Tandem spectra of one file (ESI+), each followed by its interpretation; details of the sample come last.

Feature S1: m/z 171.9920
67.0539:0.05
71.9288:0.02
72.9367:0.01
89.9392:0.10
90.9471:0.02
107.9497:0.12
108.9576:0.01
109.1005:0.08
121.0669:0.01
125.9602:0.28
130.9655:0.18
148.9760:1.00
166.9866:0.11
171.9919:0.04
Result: Likely inorganic or metal-containing ion. tR 366 s.

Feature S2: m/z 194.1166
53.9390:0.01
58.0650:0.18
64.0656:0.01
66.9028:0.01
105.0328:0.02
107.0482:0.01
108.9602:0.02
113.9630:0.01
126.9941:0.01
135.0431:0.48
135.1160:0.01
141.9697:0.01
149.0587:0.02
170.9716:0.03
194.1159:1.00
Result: C11H16NO2+; most likely C11H16NO2 as [M]+. No structure assigned. tR 367 s.
Peak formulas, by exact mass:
- 194.1159 C11H16NO2+ precursor
- 135.0431 C8H7O2+ loss of C3H9N
- 105.0328 C7H5O+ loss of C4H11NO
- 58.0650 C3H8N+ loss of C8H8O2
Structure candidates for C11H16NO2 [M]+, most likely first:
- (4-carboxyphenyl)methyl-trimethylazanium, C[N+](C)(C)Cc1ccc(C(=O)O)cc1 (0.52)
- (3-carboxyphenyl)methyl-trimethylazanium, C[N+](C)(C)Cc1cccc(C(=O)O)c1 (0.06)
- not listed (0.42)

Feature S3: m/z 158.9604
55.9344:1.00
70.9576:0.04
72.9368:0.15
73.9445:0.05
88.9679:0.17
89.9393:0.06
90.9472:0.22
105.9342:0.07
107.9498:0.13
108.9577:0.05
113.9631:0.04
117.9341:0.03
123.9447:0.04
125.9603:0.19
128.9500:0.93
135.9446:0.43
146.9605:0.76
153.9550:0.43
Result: Likely inorganic or metal-containing ion. tR 367 s.

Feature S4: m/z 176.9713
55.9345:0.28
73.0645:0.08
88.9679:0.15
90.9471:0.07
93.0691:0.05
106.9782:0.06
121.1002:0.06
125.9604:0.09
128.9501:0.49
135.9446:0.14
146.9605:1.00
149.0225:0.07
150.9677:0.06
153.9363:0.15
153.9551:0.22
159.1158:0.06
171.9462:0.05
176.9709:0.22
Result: Likely inorganic or metal-containing ion. tR 368 s.

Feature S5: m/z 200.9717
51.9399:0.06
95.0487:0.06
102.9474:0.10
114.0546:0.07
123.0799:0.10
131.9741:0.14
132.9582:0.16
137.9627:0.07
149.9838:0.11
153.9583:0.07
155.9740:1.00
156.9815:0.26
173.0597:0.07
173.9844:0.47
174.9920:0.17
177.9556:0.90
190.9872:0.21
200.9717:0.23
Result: Likely inorganic or metal-containing ion. tR 368 s.

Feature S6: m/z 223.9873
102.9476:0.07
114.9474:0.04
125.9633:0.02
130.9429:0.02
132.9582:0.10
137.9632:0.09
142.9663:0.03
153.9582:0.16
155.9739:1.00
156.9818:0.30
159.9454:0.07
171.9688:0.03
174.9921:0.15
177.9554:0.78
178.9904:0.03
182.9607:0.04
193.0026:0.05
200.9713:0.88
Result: Likely inorganic or metal-containing ion. tR 369 s.

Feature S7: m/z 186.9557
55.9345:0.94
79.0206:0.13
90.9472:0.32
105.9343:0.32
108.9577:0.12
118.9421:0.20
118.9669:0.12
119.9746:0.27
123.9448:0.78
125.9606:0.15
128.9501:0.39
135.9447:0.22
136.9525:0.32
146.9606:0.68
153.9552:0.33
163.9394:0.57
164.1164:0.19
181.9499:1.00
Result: Likely inorganic or metal-containing ion. tR 369 s.

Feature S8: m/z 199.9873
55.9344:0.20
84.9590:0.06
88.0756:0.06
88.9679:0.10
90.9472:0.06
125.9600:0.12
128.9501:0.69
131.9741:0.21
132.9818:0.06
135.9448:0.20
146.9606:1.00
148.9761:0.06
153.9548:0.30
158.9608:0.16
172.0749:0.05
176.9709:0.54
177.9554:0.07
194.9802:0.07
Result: Likely inorganic or metal-containing ion. tR 369 s.

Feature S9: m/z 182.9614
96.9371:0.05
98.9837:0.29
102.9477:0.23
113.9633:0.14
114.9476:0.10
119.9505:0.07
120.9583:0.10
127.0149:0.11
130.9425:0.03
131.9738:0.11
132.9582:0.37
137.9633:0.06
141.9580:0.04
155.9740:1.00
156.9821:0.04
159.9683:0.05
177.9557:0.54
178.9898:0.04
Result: Likely inorganic or metal-containing ion. tR 371 s.

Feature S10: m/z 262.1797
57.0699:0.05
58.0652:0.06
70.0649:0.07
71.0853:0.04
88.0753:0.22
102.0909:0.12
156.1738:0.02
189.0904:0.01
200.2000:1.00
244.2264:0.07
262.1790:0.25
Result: Best ion formula, uncertain: C16H24NO2+. This spectrum alone may not be enough to confirm it. tR 371 s.

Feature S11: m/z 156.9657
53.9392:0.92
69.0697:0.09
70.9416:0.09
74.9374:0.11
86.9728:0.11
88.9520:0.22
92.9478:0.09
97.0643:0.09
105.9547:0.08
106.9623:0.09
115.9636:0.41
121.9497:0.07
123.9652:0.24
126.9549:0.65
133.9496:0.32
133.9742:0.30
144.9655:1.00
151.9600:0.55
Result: Likely inorganic or metal-containing ion. tR 372 s.

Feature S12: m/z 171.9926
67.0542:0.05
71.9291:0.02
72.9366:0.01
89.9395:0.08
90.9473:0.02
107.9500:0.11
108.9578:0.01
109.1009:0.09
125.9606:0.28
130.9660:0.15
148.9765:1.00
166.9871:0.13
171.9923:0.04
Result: Likely inorganic or metal-containing ion. tR 372 s.

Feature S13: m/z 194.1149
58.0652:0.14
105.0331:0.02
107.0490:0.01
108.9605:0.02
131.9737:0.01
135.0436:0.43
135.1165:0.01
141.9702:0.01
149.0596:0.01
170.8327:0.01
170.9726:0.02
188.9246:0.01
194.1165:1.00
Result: C11H16NO2+; most likely C11H15NO2 as [M+H]+. No structure assigned. tR 373 s.
Peak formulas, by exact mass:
- 194.1165 C11H16NO2+ precursor
- 135.0436 C8H7O2+ loss of C3H9N
- 105.0331 C7H5O+ loss of C4H11NO
- 58.0652 C3H8N+ loss of C8H8O2
Structure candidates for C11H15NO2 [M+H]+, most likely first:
- Butyl 4-aminobenzoate, CCCCOC(=O)c1ccc(N)cc1 (0.26)
- not listed (0.74)

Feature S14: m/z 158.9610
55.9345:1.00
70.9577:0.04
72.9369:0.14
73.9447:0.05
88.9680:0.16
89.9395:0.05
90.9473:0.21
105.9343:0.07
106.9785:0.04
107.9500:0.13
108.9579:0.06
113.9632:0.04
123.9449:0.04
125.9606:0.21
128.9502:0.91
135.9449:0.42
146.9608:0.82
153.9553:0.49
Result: Likely inorganic or metal-containing ion. tR 374 s.

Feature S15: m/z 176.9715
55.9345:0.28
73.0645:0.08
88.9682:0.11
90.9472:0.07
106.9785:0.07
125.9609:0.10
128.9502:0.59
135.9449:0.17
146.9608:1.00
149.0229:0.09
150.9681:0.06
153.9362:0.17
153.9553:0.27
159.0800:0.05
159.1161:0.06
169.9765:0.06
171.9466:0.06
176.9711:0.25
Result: Likely inorganic or metal-containing ion. tR 374 s.

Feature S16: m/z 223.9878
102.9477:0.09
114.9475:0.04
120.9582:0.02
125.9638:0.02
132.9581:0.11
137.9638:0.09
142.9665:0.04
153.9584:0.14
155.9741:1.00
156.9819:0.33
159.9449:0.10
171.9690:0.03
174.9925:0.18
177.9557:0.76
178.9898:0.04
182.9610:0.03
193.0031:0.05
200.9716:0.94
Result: Likely inorganic or metal-containing ion. tR 375 s.

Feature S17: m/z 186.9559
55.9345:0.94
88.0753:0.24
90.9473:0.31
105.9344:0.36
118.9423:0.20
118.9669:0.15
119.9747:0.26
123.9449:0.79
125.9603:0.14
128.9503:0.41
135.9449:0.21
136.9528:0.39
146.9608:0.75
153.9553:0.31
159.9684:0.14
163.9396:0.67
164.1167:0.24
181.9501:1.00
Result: Likely inorganic or metal-containing ion. tR 375 s.

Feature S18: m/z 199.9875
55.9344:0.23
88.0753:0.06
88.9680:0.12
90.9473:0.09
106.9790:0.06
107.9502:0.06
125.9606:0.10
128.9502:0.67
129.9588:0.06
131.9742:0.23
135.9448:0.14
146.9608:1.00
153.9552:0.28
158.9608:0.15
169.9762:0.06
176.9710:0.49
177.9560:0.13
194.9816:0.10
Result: Likely inorganic or metal-containing ion. tR 376 s.

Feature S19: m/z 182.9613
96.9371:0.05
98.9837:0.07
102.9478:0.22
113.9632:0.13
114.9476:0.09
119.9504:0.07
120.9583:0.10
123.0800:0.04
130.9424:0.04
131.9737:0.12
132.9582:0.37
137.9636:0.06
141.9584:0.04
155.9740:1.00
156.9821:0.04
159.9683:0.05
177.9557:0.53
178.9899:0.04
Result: Likely inorganic or metal-containing ion. tR 377 s.

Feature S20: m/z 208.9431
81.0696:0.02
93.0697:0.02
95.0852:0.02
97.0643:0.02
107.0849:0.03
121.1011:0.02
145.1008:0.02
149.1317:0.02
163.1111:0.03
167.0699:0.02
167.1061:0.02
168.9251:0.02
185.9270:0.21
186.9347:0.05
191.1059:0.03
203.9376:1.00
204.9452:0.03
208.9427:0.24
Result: Likely inorganic or metal-containing ion. tR 377 s.

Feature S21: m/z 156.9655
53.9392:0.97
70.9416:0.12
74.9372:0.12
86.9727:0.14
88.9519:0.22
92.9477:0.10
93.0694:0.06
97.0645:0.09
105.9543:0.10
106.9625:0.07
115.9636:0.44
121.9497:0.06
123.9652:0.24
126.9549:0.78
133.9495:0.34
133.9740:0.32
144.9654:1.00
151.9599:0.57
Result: Likely inorganic or metal-containing ion. tR 378 s.

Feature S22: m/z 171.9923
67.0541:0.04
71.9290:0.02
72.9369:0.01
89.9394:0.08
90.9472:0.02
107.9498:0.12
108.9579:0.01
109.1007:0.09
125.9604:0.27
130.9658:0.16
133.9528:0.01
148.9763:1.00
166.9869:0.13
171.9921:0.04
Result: Likely inorganic or metal-containing ion. tR 378 s.

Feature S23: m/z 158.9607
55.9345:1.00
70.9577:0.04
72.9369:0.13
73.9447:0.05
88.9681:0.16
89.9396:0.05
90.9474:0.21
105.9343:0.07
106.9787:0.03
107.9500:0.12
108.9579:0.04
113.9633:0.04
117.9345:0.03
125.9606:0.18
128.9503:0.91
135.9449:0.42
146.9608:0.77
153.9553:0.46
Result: Likely inorganic or metal-containing ion. tR 380 s.

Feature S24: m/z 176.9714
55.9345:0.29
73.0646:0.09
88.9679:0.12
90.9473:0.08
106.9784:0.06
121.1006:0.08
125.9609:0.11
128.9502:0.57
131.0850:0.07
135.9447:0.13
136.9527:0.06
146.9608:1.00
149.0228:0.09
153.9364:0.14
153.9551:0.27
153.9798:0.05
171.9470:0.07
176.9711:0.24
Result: Likely inorganic or metal-containing ion. tR 381 s.

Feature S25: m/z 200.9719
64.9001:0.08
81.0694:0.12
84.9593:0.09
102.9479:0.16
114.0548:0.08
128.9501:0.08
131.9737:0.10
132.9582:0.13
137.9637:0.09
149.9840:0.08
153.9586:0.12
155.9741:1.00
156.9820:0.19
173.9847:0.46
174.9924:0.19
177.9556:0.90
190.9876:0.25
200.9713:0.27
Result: Likely inorganic or metal-containing ion. tR 381 s.

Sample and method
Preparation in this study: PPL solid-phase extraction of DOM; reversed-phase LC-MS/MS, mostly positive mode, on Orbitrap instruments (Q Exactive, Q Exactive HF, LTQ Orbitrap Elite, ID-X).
Method: laboratory 16
Run type: pooled QC
Data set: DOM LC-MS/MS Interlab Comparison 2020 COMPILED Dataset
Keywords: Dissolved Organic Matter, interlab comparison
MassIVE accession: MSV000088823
